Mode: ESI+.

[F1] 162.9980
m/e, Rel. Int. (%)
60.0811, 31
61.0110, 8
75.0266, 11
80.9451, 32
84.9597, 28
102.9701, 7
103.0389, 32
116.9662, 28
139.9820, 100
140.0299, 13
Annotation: Likely inorganic or metal-containing ion. Estimated probability 0.80. RT = 0.9 min

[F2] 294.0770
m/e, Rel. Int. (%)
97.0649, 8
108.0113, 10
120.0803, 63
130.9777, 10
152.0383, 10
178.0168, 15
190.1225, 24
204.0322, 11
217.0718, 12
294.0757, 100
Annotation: Fragments with one fitting formula: 120.0803 C8H10N+, 97.0649 C6H9O+. Candidate ion formulas, none certain: C12H17NNaO4S+ (score 0.14, explains 91%). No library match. RT = 0.5 min

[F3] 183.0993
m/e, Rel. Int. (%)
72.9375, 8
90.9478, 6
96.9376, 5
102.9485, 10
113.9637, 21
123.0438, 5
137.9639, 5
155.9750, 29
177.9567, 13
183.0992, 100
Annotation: Likely inorganic or metal-containing ion. Estimated probability 0.80. RT = 0.9 min

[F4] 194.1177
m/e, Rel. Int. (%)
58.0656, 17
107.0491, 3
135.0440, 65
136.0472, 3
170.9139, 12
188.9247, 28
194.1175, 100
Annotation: Tentatively (4-carboxyphenyl)methyl-trimethylazanium, C[N+](C)(C)Cc1ccc(C(=O)O)cc1 or a related isomer (C11H16NO2, [M]+). Likely class: Benzene and substituted derivatives. Estimated probability 0.52. RT = 0.6 min.
Peak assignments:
- 58.0656 C3H8N+
- 107.0491 C7H7O+
- 135.0440 C8H7O2+
- 194.1175 precursor
Ranked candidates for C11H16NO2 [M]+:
- (4-carboxyphenyl)methyl-trimethylazanium, C[N+](C)(C)Cc1ccc(C(=O)O)cc1 0.39
- (3-carboxyphenyl)methyl-trimethylazanium, C[N+](C)(C)Cc1cccc(C(=O)O)c1 0.03
- not listed 0.58

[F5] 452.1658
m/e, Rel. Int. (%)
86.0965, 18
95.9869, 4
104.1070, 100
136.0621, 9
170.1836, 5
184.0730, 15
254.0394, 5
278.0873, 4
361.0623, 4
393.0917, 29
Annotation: Precursor loses C3H9N to 393.0917. Candidate ion formulas, none certain: C16H32NNaO10P+ (score 0.54, explains 63%). Top candidate: [M+Na]+ of C16H32NO10P. Under C16H32NNaO10P+: assigned ions: 393.0917 C13H23NaO10P+, 254.0394 C5H14NNaO7P+, 104.1070 C5H14NO+, 86.0965 C5H12N+. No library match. RT = 0.5 min

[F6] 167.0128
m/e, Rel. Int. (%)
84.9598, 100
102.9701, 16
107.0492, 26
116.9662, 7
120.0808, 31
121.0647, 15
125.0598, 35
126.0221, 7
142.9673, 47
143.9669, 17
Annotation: Probably not a sample metabolite as such: calcium adduct ion, CaC5H7N2O2+. A better scan would help confirm this. Estimated probability 0.84. RT = 0.7 min

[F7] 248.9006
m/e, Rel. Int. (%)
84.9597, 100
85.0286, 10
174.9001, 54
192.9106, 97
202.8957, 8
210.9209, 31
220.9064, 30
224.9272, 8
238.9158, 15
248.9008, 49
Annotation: Likely inorganic or metal-containing ion. Estimated probability 0.80. RT = 0.6 min

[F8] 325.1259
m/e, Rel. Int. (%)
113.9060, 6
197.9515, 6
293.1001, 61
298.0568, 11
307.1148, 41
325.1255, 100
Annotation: Ion formula probably C14H22NaO7+. A better scan would help confirm this. Estimated probability 0.86. RT = 0.5 min.
Peak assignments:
- 293.1001 C13H18NaO6+
- 307.1148 C14H20NaO6+
- 325.1255 precursor

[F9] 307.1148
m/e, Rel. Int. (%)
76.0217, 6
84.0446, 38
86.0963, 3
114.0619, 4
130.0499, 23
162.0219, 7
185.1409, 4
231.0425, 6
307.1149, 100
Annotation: Fragments with one fitting formula: 130.0499 C5H8NO3+, 86.0963 C5H12N+, 84.0446 C4H6NO+. Candidate ion formulas, none certain: C12H23N2O3S2+ (score 0.36, explains 82%). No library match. RT = 0.6 min

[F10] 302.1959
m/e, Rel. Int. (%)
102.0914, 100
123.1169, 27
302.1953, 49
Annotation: Tentatively CC1(C)CC(OC(=O)CCC(=O)O)CC(C)(C)N1CCO (C15H27NO5, [M+H]+). Estimated probability 0.65. RT = 0.6 min.
Peak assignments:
- 102.0914 C5H12NO+
- 123.1169 C9H15+
- 302.1953 precursor
Ranked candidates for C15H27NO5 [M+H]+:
- CC1(C)CC(OC(=O)CCC(=O)O)CC(C)(C)N1CCO 0.65
- CC1(C)CC(O)CC(C)(C)N1CCOC(=O)CCC(=O)O 0.05
- CCON1C(C)(C)CC(OC(=O)CCC(=O)O)CC1(C)C 0.04
- CC(O)N1C(C)(C)CC(OC(=O)CCC(=O)O)CC1(C)C 0.03
- not listed 0.23

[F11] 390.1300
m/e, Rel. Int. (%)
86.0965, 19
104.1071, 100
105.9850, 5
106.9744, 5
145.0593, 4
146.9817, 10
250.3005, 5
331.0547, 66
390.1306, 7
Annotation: Fragments with one fitting formula: 104.1071 C5H14NO+, 86.0965 C5H12N+. No formula scored well. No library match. RT = 0.5 min

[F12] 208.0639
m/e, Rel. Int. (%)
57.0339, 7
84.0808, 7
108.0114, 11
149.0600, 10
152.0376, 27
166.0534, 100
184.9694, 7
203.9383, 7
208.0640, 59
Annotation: Precursor loses C2H2O to 166.0534. Candidate ion formulas, none certain: C7H14NO4S+ (score 0.81, explains 57%). Top candidate: [M+H]+ of C7H13NO4S. Under C7H14NO4S+: fragment formulas: 166.0534 C5H12NO3S+, 152.0376 C4H10NO3S+, 108.0114 C2H6NO2S+, 84.0808 C5H10N+, 57.0339 C3H5O+. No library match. RT = 0.5 min

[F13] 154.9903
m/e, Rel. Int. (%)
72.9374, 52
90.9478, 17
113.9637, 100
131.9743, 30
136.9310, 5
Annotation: Likely inorganic or metal-containing ion. Estimated probability 0.80. RT = 0.6 min

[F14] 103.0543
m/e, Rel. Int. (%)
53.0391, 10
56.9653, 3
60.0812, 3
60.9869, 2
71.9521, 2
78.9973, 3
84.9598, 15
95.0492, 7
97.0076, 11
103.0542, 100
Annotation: Ion formula C8H7+; adduct and structure open. A better scan would help confirm this. RT = 0.5 min

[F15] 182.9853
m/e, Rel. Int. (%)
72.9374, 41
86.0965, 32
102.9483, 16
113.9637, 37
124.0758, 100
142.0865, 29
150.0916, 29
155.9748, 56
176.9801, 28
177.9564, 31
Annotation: Probably not a sample metabolite as such: iron adduct ion, FeC5H7N2O2+. Estimated probability 0.66. RT = 0.6 min

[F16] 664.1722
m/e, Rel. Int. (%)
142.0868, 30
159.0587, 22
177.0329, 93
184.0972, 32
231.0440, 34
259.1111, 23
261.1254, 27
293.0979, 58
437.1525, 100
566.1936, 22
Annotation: Fragments with one fitting formula: 142.0868 C7H12NO2+. No formula scored well. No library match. RT = 0.6 min

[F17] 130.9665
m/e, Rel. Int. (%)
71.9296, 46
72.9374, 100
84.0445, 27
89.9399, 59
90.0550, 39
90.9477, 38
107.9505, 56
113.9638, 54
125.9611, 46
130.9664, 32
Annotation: Likely inorganic or metal-containing ion. Estimated probability 0.80. RT = 0.7 min

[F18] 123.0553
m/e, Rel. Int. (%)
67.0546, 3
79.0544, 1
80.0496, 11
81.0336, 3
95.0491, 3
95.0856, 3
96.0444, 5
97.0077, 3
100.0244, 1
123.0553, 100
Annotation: [M+H]+ of C6H6N2O, probably Nicotinamide, NC(=O)c1cccnc1. Likely class: Pyridines and derivatives. Estimated probability 0.90. RT = 0.8 min.
Peak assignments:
- 67.0546 C5H7+
- 80.0496 C5H6N+
- 81.0336 C5H5O+
- 96.0444 C5H6NO+
- 123.0553 precursor
Ranked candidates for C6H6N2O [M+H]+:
- Nicotinamide, NC(=O)c1cccnc1 0.90
- not listed 0.10

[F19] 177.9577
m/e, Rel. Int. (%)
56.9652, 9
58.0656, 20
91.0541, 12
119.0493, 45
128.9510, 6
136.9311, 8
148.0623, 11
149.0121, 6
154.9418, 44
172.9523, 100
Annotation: Likely inorganic or metal-containing ion. Estimated probability 0.80. RT = 0.6 min

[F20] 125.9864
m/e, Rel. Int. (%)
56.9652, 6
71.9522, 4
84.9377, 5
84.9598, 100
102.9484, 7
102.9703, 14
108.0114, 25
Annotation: Likely inorganic or metal-containing ion. Estimated probability 0.80. RT = 0.7 min

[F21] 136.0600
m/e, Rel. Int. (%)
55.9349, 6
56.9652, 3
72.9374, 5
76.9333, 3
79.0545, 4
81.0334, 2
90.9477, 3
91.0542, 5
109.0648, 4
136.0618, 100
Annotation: No formula scored well. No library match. RT = 0.9 min

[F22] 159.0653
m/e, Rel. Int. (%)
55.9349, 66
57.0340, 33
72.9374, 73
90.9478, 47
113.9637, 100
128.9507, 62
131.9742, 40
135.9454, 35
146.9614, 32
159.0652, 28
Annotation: Ion formula probably C7H11O4+. A better scan would help confirm this. Some main peaks are unassigned, so the spectrum may be mixed. RT = 0.7 min

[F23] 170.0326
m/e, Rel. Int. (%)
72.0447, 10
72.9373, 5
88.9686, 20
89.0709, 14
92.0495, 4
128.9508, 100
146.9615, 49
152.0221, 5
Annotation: Likely inorganic or metal-containing ion. Estimated probability 0.80. RT = 0.5 min

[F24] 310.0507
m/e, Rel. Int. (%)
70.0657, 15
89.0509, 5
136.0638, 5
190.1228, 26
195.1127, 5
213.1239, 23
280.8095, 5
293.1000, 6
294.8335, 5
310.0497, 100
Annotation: Fragments with one fitting formula: 70.0657 C4H8N+. No formula scored well. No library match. RT = 0.5 min

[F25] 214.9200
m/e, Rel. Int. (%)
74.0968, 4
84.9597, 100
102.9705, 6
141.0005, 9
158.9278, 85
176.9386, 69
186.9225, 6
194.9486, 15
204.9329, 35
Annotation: Likely inorganic or metal-containing ion. Estimated probability 0.80. RT = 0.7 min

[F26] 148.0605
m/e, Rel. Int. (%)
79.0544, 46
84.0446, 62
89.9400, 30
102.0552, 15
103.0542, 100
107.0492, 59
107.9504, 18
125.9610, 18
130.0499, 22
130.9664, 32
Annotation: Ion formula C5H10NO4+; adduct and structure open. Some main peaks are unassigned, so the spectrum may be mixed. RT = 0.5 min

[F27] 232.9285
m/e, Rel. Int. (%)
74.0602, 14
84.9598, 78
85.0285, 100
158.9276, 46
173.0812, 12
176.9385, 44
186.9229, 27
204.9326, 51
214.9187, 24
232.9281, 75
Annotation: Likely inorganic or metal-containing ion. Estimated probability 0.80. RT = 0.7 min

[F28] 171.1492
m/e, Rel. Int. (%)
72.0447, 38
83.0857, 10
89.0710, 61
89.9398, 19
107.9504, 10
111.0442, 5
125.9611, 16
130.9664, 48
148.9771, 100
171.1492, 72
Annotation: Ion formula probably C9H19N2O+. Some main peaks are unassigned, so the spectrum may be mixed. RT = 0.6 min

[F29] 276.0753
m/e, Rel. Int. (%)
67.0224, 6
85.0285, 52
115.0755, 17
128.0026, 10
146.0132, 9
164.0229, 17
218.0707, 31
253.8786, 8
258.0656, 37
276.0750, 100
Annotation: Likely metal adduct ion. A better scan would help confirm this. Estimated probability 0.72. RT = 0.6 min

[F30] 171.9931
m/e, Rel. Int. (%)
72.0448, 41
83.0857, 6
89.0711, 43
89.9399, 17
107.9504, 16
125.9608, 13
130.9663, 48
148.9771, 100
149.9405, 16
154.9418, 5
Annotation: Likely inorganic or metal-containing ion. Estimated probability 0.80. RT = 0.7 min

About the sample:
Source: Mus musculus
Mass spectrometer: Q Exactive
Preparation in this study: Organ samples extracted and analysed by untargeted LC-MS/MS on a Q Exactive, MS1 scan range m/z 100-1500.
Sex: female
Material: heart
Data set: ABX 3D Mouse Plates 22-28
Repository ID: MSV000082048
